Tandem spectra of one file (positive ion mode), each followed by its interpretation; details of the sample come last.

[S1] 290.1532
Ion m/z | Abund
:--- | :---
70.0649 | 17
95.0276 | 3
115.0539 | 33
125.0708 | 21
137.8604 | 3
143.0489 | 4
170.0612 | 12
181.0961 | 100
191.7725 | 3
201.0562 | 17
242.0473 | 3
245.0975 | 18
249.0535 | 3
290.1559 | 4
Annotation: By mass alone: 125.0708 C6H9N2O+, 115.0539 C9H7+, 70.0649 C4H8N+. Possible markers: 70.0649 (proline immonium). It comes off at 6.9 min.

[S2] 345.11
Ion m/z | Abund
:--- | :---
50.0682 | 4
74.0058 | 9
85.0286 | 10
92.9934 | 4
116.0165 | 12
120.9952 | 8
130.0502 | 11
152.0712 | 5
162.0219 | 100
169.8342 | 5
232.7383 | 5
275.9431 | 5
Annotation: By mass alone: 130.0502 C5H8NO3+, 85.0286 C4H5O2+. It comes off at 5.1 min.

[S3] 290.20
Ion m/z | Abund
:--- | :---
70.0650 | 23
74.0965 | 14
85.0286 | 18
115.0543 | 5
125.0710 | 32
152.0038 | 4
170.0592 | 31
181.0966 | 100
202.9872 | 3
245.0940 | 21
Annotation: By mass alone: 85.0286 C4H5O2+, 74.0965 C4H12N+, 70.0650 C4H8N+. Possible markers: 70.0650 (proline immonium). It comes off at 5.6 min.

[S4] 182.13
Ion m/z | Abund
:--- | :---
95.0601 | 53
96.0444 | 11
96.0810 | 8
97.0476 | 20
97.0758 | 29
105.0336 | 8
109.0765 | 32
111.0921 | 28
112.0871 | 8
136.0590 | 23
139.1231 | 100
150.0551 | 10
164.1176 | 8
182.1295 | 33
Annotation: By mass alone: 139.1231 C8H15N2+, 112.0871 C5H10N3+, 111.0921 C6H11N2+, 97.0758 C5H9N2+, 96.0810 C6H10N+, 96.0444 C5H6NO+, 95.0601 C5H7N2+. It comes off at 6.0 min.

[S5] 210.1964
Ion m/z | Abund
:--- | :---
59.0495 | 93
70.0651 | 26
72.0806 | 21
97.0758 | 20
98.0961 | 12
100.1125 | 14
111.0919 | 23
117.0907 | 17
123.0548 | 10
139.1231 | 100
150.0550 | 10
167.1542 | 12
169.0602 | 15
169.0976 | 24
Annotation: By mass alone: 167.1542 C10H19N2+, 139.1231 C8H15N2+, 111.0919 C6H11N2+, 100.1125 C6H14N+, 98.0961 C6H12N+, 97.0758 C5H9N2+, 72.0806 C4H10N+, 70.0651 C4H8N+. Possible markers: 70.0651 (proline immonium). It comes off at 5.5 min.

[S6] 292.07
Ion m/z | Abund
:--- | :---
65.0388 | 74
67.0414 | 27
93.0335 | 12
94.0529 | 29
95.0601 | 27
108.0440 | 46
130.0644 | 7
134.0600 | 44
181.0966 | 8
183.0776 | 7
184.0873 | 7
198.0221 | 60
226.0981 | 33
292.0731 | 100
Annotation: By mass alone: 108.0440 C6H6NO+, 95.0601 C5H7N2+, 93.0335 C6H5O+, 65.0388 C5H5+. It comes off at 6.1 min.

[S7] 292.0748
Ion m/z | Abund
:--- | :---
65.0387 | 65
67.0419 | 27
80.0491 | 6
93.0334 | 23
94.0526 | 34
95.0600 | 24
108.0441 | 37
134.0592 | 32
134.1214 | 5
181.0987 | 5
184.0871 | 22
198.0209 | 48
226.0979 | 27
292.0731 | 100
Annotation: By mass alone: 108.0441 C6H6NO+, 95.0600 C5H7N2+, 93.0334 C6H5O+, 80.0491 C5H6N+, 65.0387 C5H5+. It comes off at 6.4 min.

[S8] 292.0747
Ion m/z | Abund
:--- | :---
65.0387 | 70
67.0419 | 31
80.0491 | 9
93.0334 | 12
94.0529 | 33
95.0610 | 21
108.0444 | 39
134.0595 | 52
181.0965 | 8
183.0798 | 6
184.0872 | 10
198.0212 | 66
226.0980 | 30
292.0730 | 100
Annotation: By mass alone: 108.0444 C6H6NO+, 93.0334 C6H5O+, 80.0491 C5H6N+, 65.0387 C5H5+. It comes off at 5.5 min.

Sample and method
Organism: Homo sapiens
MS platform: Q Exactive
Method: pHILIC, Q Exactive, positive mode MS/MS
Material: urine
Smoking: ExSmoker
Extract: chloroform/methanol/water (1:3:1)
Clinical group: resistant hypertension patients
Title: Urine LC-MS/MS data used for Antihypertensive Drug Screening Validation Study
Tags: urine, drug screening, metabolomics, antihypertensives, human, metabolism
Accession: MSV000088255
